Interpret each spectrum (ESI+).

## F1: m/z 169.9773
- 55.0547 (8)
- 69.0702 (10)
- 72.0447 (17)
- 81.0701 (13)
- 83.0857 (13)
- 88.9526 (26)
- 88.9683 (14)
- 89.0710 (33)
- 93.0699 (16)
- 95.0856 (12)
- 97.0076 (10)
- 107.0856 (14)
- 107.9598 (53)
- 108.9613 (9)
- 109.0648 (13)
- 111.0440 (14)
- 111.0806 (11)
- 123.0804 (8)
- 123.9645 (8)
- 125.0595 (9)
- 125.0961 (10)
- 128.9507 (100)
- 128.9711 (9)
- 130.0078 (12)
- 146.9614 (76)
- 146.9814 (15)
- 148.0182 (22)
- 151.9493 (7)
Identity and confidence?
Likely metal adduct ion. RT = 2.0 min

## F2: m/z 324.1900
- 84.0811 (9) C5H10N+
- 112.0757 (13) C6H10NO+
- 126.0917 (7) C7H12NO+
- 130.0864 (18) C6H12NO2+
- 140.0706 (16) C7H10NO2+
- 163.0868 (11) C9H11N2O+
- 181.0973 (100) C9H13N2O2+
- 182.1007 (8)
- 324.1917 (6) precursor
What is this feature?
Ion C14H27N3NaO4+, likely [M+Na]+ of C14H27N3O4; structure open. Another ion of the same compound would help confirm this. RT = 2.0 min

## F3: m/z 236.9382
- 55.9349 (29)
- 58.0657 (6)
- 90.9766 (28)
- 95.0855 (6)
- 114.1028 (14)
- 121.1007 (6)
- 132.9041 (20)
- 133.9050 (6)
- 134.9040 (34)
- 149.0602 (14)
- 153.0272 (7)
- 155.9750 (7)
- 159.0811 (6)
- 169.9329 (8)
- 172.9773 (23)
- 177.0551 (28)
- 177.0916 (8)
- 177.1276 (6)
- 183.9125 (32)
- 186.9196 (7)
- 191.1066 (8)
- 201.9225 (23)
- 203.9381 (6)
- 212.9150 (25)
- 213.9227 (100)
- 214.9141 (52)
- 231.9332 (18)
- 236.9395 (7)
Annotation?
Likely inorganic or metal-containing ion. RT = 2.0 min

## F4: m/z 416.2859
- 89.0599 (100) C4H9O2+
- 103.0390 (18) C4H7O3+
- 131.0705 (4) C6H11O3+
- 133.0859 (81) C6H13O3+
- 134.0900 (4)
- 177.1123 (46) C8H17O4+
- 248.8996 (5)
- 371.2280 (52) C16H35O9+
- 372.2313 (15)
- 416.2856 (17) precursor
Identity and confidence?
Ion C18H42NO9+, likely [M+NH4]+ of C18H38O9; structure open. RT = 2.0 min.
Ranked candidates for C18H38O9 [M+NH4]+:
3,6,9,12,15,18,21,24-octaoxahexacosan-1-ol, CCOCCOCCOCCOCCOCCOCCOCCOCCO, p=41%
none of these, p=59%

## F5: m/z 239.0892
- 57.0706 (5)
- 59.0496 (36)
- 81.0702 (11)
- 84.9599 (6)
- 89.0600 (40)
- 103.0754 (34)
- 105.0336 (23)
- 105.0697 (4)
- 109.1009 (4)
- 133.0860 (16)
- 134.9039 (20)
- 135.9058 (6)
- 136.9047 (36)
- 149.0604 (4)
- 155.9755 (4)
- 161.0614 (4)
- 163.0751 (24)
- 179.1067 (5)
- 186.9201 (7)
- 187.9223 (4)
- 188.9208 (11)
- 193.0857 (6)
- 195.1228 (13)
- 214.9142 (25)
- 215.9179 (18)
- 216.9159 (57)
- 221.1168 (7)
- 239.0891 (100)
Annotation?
Ion formula probably C10H16NaO5+. This scan alone may not settle the call. RT = 2.0 min

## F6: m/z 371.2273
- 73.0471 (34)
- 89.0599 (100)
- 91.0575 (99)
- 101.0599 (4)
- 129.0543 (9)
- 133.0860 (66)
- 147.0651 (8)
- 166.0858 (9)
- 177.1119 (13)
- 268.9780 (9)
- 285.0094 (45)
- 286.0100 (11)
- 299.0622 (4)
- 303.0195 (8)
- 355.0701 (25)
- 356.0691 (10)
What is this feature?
Ion formula C16H35O9+; adduct and structure open. Another ion of the same compound would help confirm this. Much of the strong signal is not assigned to this ion. RT = 2.0 min

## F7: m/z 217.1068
- 55.0548 (4) C4H7+
- 83.0493 (9) C5H7O+
- 89.0598 (15) C4H9O2+
- 101.0599 (12) C5H9O2+
- 111.0442 (50) C6H7O2+
- 129.0550 (14) C6H9O3+
- 129.0703 (13)
- 144.0809 (9)
- 150.9756 (4)
- 155.0704 (92) C8H11O3+
- 156.0740 (9)
- 157.0262 (25)
- 166.9812 (6)
- 173.0811 (77) C8H13O4+
- 174.0842 (10)
- 194.9435 (27)
- 199.0963 (9) C10H15O4+
- 217.1065 (100) precursor
Best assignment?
[M+H]+ of C10H16O5; a weak lead is Lactone G (AA-DEG), O=C1CCCCC(=O)OCCOCCO1 or something close to it. RT = 2.0 min.
Ranked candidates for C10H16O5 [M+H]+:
Lactone G (AA-DEG), O=C1CCCCC(=O)OCCOCCO1, p=48%
none of these, p=52%

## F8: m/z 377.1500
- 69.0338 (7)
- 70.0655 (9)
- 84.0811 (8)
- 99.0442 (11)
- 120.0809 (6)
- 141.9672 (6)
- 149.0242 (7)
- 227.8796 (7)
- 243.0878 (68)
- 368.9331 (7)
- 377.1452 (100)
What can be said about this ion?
Ranked ion formulas (unconfirmed): C22H21N2O4+ (77% of fragment height). Top candidate: [M+H]+ of C22H20N2O4. If C22H21N2O4+: fragment formulas: 149.0242 C8H5O3+, 120.0809 C8H10N+, 99.0442 C5H7O2+, 84.0811 C5H10N+, 70.0655 C4H8N+, 69.0338 C4H5O+. RT = 2.0 min

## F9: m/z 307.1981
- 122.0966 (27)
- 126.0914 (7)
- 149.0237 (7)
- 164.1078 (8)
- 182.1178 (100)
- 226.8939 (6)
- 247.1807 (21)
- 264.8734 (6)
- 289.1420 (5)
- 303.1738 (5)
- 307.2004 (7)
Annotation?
Low-mass fragments fit 122.0966 C8H12N+. RT = 2.0 min

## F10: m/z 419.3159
- 57.0704 (46) C4H9+
- 71.0858 (100) C5H11+
- 72.0894 (5)
- 85.1014 (50) C6H13+
- 127.1485 (4) C9H19+
- 149.0235 (75) C8H5O3+
- 150.0275 (5)
- 232.9296 (5)
Identity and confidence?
Ion C26H43O4+, likely [M+H]+ of C26H42O4; structure open. RT = 2.1 min.
Ranked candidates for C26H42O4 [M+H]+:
Diisononyl phthalate, CC(C)CCCCCCOC(=O)c1ccccc1C(=O)OCCCCCCC(C)C, p=30%
Bis(3,5,5-trimethylhexyl) phthalate, CC(CCOC(=O)c1ccccc1C(=O)OCCC(C)CC(C)(C)C)CC(C)(C)C, p=5%
bis(2,4-dimethylheptyl) benzene-1,2-dicarboxylate, CCCC(C)CC(C)COC(=O)c1ccccc1C(=O)OCC(C)CC(C)CCC, p=3%
none of these, p=62%

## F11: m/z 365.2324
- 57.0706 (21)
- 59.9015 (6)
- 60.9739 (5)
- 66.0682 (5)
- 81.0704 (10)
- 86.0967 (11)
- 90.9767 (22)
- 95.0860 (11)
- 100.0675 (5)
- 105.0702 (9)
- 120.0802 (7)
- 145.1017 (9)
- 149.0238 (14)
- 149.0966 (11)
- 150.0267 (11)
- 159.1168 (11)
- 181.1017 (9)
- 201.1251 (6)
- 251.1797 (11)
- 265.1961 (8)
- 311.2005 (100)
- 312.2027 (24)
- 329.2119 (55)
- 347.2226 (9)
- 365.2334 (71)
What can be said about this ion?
Neutral losses: 2 H2O to 329.2119, 3 H2O to 311.2005. Low-mass fragments fit 159.1168 C12H15+, 149.0966 C10H13O+, 145.1017 C11H13+, 120.0802 C8H10N+, 105.0702 C8H9+, 95.0860 C7H11+, 86.0967 C5H12N+, 81.0704 C6H9+, 57.0706 C4H9+. RT = 2.1 min

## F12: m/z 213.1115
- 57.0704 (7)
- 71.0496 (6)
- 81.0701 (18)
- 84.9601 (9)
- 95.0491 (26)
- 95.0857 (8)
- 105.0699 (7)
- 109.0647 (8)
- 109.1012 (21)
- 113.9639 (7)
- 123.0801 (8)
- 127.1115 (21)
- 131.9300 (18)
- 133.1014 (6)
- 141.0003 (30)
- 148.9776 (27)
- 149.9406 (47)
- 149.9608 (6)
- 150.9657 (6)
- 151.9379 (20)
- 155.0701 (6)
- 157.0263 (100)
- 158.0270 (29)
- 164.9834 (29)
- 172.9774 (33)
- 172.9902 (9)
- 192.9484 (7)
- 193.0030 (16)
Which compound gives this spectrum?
Neutral losses: C3H2O3 to 127.1115, C5H8O4 to 81.0701. Low-mass fragments fit 133.1014 C10H13+, 109.1012 C8H13+, 105.0699 C8H9+, 95.0857 C7H11+, 81.0701 C6H9+, 71.0496 C4H7O+, 57.0704 C4H9+. RT = 2.1 min

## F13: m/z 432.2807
- 87.0441 (6) C4H7O2+
- 89.0598 (100) C4H9O2+ (piece *CCOCCO)
- 133.0860 (62) C6H13O3+ (piece *CCOCCOCCO)
- 177.1122 (16) C8H17O4+ (piece *CCOCCOCCOCCO)
- 415.2542 (14) C18H39O10+
Which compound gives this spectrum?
[M+NH4]+ of C18H38O10, probably Nonaethylene glycol, OCCOCCOCCOCCOCCOCCOCCOCCOCCO. RT = 2.1 min.
Ranked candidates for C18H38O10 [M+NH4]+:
Nonaethylene glycol, OCCOCCOCCOCCOCCOCCOCCOCCOCCO, p=88%
none of these, p=12%

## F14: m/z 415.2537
- 87.0443 (6) C4H7O2+
- 89.0598 (100) C4H9O2+ (piece *CCOCCO)
- 123.1171 (11) C9H15+
- 133.0860 (62) C6H13O3+ (piece *CCOCCOCCO)
- 159.0656 (6) C7H11O4+
- 177.1125 (10) C8H17O4+ (piece *CCOCCOCCOCCO)
- 216.1233 (33)
Best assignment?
[M+H]+ of C18H38O10, probably Nonaethylene glycol, OCCOCCOCCOCCOCCOCCOCCOCCOCCO. RT = 2.1 min.
Ranked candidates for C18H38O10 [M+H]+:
Nonaethylene glycol, OCCOCCOCCOCCOCCOCCOCCOCCOCCO, p=86%
none of these, p=14%

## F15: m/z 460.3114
- 87.0443 (5) C4H7O2+
- 89.0598 (100) C4H9O2+
- 133.0859 (66) C6H13O3+
- 134.0898 (4)
- 177.1124 (30) C8H17O4+
- 415.2534 (35) C18H39O10+
- 460.3104 (21) precursor
What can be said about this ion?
[M+NH4]+ of C20H42O10; best candidate, uncertain: PEG-10EO, CCOCCOCCOCCOCCOCCOCCOCCOCCOCCO. RT = 2.1 min.
Ranked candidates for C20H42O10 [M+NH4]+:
PEG-10EO, CCOCCOCCOCCOCCOCCOCCOCCOCCOCCO, p=54%
none of these, p=46%

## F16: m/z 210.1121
- 57.0704 (11) C4H9+
- 81.0701 (16) C6H9+
- 84.9598 (33)
- 93.0699 (13) C7H9+
- 95.0492 (13) C6H7O+
- 95.0854 (24) C7H11+
- 99.0441 (8) C5H7O2+
- 105.0336 (38) C7H5O+
- 105.0699 (15) C8H9+
- 109.0645 (7) C7H9O+
- 109.1010 (7) C8H13+
- 118.0498 (7) C4H8NO3+
- 121.1011 (7) C9H13+
- 123.0807 (7) C8H11O+
- 128.9510 (7)
- 137.0598 (18) C8H9O2+
- 147.1170 (7)
- 149.0602 (37) C9H9O2+
- 151.0396 (18) C8H7O3+
- 151.0764 (11) C9H11O2+
- 165.0913 (19) C10H13O2+
- 186.9196 (13)
- 186.9658 (7)
- 192.1019 (41) C11H14NO2+
- 193.0860 (12) C11H13O3+
- 193.1222 (12)
- 203.9391 (8)
- 210.1127 (100) precursor
Which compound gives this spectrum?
[M+H]+ of C11H15NO3; a weak lead is N,N-bis(2-hydroxyethyl)benzamide, O=C(c1ccccc1)N(CCO)CCO or something close to it. Likely class: Benzene and substituted derivatives. RT = 2.2 min.
Ranked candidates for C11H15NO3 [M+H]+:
N,N-bis(2-hydroxyethyl)benzamide, O=C(c1ccccc1)N(CCO)CCO, p=35%
none of these, p=65%

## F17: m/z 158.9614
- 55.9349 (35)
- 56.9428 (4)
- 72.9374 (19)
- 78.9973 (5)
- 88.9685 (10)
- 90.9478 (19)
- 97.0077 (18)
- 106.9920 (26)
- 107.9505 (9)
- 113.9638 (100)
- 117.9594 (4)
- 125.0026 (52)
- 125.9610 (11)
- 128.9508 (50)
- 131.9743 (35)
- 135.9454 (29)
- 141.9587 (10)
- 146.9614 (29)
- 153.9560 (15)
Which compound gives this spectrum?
Likely inorganic or metal-containing ion. RT = 2.2 min

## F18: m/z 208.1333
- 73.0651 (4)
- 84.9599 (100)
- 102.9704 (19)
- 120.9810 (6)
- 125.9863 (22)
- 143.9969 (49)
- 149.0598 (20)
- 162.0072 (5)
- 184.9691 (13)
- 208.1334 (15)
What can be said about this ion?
Ion formula probably C12H18NO2+. Much of the strong signal is not assigned to this ion. RT = 2.2 min

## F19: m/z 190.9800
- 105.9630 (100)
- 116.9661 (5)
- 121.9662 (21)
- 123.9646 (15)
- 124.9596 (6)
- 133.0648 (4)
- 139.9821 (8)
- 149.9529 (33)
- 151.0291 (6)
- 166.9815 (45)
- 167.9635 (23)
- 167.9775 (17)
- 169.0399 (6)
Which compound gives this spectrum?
Likely inorganic or metal-containing ion. RT = 2.2 min

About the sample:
Source: Rattus norvegicus
Acquired on: Q Exactive
Study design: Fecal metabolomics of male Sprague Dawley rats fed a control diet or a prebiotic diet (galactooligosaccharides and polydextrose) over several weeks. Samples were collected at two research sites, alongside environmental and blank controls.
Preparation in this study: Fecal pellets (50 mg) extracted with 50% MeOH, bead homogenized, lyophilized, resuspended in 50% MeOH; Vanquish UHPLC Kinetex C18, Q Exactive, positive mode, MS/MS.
Sample: material: feces
Project: ONR RatStudy
Keywords: Sleep Deprivation
